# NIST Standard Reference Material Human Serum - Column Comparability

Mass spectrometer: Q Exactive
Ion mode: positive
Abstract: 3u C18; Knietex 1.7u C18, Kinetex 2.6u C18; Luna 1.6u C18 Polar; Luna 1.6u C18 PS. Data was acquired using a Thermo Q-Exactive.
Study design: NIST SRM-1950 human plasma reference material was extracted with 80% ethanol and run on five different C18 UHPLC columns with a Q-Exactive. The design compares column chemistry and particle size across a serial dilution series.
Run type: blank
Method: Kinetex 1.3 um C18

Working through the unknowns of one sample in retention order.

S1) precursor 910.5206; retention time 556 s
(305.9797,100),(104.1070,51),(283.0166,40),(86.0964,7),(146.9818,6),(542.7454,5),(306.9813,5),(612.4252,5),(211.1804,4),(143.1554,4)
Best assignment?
No formula scored well. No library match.

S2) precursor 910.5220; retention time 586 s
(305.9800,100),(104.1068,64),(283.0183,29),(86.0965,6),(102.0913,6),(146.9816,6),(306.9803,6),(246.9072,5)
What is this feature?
No formula scored well. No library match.

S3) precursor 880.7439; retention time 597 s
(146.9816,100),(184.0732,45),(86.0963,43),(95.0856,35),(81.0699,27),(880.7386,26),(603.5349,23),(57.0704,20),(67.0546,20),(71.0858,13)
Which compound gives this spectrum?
No formula scored well. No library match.

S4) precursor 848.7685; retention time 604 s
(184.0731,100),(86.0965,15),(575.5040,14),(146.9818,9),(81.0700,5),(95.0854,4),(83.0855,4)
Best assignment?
No formula scored well. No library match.

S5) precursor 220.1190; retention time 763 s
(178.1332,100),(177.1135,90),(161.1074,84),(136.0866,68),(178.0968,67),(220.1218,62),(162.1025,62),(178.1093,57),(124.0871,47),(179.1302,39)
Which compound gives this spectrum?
Tentative composition C10H14N5O+. This spectrum alone may not be enough to confirm it. (p = 0.82).
Assigned peaks: 124.0871 = C6H10N3+ | 136.0866 = C7H10N3+ | 162.1025 = C9H12N3+ | 178.0968 = C9H12N3O+ | 178.1093 = C8H12N5+ | 220.1218 = C10H14N5O+ (precursor)
